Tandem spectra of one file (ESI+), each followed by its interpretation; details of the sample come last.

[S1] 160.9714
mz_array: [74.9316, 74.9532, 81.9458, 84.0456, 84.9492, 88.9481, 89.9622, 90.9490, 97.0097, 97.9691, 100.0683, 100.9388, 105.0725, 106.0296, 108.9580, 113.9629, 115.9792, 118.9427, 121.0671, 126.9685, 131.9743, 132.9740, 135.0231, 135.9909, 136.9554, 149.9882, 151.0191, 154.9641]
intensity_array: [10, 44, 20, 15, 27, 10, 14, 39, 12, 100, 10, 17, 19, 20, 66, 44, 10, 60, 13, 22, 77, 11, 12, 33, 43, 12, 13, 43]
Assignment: Reads as inorganic or metal-containing ion. Confidence 0.80. Eluted at 28 s.

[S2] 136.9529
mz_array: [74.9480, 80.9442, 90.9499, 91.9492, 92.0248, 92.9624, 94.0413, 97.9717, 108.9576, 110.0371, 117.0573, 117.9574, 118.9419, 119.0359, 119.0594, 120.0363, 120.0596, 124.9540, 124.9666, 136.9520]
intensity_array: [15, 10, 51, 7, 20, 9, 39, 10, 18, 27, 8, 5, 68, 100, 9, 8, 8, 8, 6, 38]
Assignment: Reads as inorganic or metal-containing ion. This scan alone may not settle the call. Confidence 0.78. Eluted at 33 s.

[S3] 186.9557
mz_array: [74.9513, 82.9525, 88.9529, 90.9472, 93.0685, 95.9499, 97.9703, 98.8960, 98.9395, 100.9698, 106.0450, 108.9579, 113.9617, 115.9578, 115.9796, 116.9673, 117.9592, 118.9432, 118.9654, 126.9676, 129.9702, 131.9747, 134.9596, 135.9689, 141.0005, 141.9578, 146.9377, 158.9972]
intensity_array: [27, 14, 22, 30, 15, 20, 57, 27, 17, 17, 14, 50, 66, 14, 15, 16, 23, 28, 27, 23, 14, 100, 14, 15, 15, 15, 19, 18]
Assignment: Reads as inorganic or metal-containing ion. This scan alone may not settle the call. Confidence 0.78. Eluted at 61 s.

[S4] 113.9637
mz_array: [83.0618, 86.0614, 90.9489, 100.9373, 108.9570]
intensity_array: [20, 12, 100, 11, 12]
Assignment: Probably not a sample metabolite as such: iron adduct ion, FeC2H4NO+. This scan alone may not settle the call. Confidence 0.93. Eluted at 64 s.

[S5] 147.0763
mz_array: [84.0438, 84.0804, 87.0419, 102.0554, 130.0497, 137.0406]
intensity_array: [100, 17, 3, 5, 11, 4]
ann: ["C4H6NO+ loss of CH5NO2", null, null, "C4H8NO2+ loss of CH3NO", "C5H8NO3+ loss of NH3", null]
Assignment: Likely Glutamine, NC(=O)CCC(N)C(=O)O (C5H10N2O3, [M+H]+). Likely class: Carboxylic acids and derivatives. Confidence 0.88. Eluted at 17 s.
Structure candidates for C5H10N2O3 [M+H]+, most likely first: Glutamine, NC(=O)CCC(N)C(=O)O (0.88); not listed (0.12)

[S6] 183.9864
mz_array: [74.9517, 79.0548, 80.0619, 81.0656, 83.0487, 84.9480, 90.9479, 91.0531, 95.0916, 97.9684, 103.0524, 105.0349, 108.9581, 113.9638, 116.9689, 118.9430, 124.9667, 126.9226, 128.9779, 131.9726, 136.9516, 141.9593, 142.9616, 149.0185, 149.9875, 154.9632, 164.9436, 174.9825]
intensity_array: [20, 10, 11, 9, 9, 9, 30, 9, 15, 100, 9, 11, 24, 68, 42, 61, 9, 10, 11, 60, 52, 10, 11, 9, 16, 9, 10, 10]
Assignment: Reads as inorganic or metal-containing ion. Confidence 0.80. Eluted at 49 s.

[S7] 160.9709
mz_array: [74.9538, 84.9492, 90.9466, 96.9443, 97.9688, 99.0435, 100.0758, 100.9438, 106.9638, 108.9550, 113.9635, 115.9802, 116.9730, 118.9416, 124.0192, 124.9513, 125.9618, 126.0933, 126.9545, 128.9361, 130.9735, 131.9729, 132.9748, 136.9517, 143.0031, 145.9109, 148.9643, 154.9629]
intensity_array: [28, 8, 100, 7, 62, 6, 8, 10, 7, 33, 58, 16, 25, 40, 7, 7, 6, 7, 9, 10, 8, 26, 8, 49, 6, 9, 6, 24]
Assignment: Reads as inorganic or metal-containing ion. Confidence 0.80. Eluted at 60 s.

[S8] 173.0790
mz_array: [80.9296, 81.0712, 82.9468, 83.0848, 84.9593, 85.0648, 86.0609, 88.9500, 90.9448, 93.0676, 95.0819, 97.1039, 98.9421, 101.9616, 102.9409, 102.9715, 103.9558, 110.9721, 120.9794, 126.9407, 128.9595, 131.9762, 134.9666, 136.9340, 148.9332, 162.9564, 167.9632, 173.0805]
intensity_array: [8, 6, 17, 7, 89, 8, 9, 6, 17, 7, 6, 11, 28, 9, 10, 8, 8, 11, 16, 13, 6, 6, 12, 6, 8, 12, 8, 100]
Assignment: Reads as inorganic or metal-containing ion. This scan alone may not settle the call. Confidence 0.73. Eluted at 60 s.

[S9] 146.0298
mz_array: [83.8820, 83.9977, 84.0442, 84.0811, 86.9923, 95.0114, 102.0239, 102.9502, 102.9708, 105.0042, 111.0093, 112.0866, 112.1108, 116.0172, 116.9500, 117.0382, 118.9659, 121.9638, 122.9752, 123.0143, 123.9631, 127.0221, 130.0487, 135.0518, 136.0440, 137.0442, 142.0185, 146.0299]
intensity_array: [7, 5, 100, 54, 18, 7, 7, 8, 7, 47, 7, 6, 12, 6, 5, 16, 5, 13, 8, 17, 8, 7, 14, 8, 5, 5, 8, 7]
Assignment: No annotation. Eluted at 15 s.

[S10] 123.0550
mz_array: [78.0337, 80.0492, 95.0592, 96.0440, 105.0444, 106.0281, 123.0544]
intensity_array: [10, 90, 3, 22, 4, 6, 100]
ann: ["C5H4N+ loss of CH3NO", "C5H6N+ loss of HNCO", null, "C5H6NO+ loss of HCN", "C6H5N2+ loss of H2O", "C6H4NO+ loss of NH3", "precursor"]
Assignment: Likely Nicotinamide, NC(=O)c1cccnc1 (C6H6N2O, [M+H]+). Likely class: Pyridines and derivatives. Confidence 0.90. Eluted at 54 s.
Structure candidates for C6H6N2O [M+H]+, most likely first: Nicotinamide, NC(=O)c1cccnc1 (0.90); not listed (0.10)

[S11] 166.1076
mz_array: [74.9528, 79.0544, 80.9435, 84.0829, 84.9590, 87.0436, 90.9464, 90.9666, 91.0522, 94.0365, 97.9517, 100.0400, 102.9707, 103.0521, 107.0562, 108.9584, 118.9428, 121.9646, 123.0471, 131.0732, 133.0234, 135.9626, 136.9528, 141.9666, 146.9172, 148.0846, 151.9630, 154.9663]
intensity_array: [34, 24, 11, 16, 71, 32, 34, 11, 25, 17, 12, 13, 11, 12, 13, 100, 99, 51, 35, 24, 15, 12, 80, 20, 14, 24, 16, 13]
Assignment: Best ion formula, uncertain: C6H16NO4+. The call may need more than this one scan. Some main peaks are unassigned, so the spectrum may be mixed. Eluted at 27 s.

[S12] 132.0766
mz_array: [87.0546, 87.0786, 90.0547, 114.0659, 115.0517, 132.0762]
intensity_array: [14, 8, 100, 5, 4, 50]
ann: ["C3H7N2O+ loss of CH3NO", null, "C3H8NO2+ loss of CH2N2", "C4H8N3O+ loss of H2O", null, "precursor"]
Assignment: Likely Creatine, CN(CC(=O)O)C(=N)N (C4H9N3O2, [M+H]+). Likely class: Carboxylic acids and derivatives. Confidence 0.86. Eluted at 18 s.
Structure candidates for C4H9N3O2 [M+H]+, most likely first: Creatine, CN(CC(=O)O)C(=N)N (0.86); not listed (0.14)

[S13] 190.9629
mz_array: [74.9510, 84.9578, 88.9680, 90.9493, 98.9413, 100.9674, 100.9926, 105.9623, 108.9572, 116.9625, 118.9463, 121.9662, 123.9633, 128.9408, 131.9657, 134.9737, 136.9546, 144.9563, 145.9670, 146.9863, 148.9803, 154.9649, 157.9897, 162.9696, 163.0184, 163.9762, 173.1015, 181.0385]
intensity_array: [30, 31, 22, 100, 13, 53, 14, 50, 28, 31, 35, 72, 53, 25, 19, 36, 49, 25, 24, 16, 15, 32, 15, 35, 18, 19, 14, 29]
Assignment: Reads as inorganic or metal-containing ion. This scan alone may not settle the call. Confidence 0.72. Eluted at 66 s.

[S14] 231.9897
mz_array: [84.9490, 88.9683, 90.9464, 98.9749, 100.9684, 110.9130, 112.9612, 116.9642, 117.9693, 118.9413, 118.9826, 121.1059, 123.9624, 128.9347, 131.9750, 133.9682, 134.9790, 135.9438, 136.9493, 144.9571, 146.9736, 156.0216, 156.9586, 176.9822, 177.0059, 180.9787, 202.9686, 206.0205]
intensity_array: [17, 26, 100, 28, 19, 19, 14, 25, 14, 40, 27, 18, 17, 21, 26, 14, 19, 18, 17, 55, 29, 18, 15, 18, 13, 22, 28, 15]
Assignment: Reads as inorganic or metal-containing ion. This scan alone may not settle the call. Confidence 0.78. Eluted at 59 s.

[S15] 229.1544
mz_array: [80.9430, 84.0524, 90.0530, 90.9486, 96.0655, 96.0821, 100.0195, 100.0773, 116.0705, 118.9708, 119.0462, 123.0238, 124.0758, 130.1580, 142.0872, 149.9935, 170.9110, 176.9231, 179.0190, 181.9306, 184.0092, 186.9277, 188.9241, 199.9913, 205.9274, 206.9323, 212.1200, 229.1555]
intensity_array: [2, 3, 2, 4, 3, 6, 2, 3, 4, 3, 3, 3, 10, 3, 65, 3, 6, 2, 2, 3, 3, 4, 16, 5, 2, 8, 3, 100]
ann: [null, null, null, null, null, "C6H10N+", null, null, "C5H10NO2+", null, "C3H7N2O3+", null, "C7H10NO+", null, "C7H12NO2+ loss of C4H9NO", null, null, null, null, null, null, null, null, null, null, null, null, "precursor"]
Assignment: [M]+ of C11H21N2O3; best candidate, uncertain: Tmap, CC(C(=O)N1CCCC1C(=O)[O-])[N+](C)(C)C. This scan alone may not settle the call. Confidence 0.63. Eluted at 18 s.
Structure candidates for C11H20N2O3 [M]+, most likely first: Tmap, CC(C(=O)N1CCCC1C(=O)[O-])[N+](C)(C)C (0.63); not listed (0.37)

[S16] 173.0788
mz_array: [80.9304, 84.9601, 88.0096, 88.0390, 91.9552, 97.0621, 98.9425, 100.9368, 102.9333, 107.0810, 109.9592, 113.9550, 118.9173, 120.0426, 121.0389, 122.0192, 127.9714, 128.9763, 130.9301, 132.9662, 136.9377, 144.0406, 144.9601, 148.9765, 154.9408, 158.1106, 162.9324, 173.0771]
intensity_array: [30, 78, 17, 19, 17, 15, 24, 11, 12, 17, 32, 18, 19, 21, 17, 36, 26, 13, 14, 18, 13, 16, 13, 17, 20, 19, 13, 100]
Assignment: Reads as inorganic or metal-containing ion. This scan alone may not settle the call. Confidence 0.61. Eluted at 27 s.

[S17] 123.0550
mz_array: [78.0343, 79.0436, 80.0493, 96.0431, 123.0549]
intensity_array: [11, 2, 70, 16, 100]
ann: ["C5H4N+ loss of CH3NO", null, "C5H6N+ loss of HNCO", "C5H6NO+ loss of HCN", "precursor"]
Assignment: Likely Nicotinamide, NC(=O)c1cccnc1 (C6H6N2O, [M+H]+). Likely class: Pyridines and derivatives. Confidence 0.89. Eluted at 19 s.
Structure candidates for C6H6N2O [M+H]+, most likely first: Nicotinamide, NC(=O)c1cccnc1 (0.89); not listed (0.11)

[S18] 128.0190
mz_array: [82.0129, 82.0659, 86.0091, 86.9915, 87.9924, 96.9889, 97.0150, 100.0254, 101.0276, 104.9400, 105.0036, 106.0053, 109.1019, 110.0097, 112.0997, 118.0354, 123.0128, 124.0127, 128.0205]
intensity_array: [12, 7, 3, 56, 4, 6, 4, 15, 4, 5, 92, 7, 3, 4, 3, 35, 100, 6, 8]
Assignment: Probably not a sample metabolite as such: magnesium adduct ion, MgC3H6NO3+. Confidence 0.66. Eluted at 15 s.

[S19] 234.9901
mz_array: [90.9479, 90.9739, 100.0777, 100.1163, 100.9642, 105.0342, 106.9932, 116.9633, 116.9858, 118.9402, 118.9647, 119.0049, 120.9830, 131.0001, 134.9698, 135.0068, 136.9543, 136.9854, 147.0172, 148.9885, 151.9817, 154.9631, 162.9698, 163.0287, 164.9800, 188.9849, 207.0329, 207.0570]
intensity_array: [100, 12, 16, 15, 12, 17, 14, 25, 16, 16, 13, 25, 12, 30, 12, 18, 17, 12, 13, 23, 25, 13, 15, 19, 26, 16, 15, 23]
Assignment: Losses from the precursor: CH2O2 to 188.9849, C3H2O3 to 148.9885. Eluted at 40 s.

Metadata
Acquired on: maXis
This injection: run type: pooled QC
Study: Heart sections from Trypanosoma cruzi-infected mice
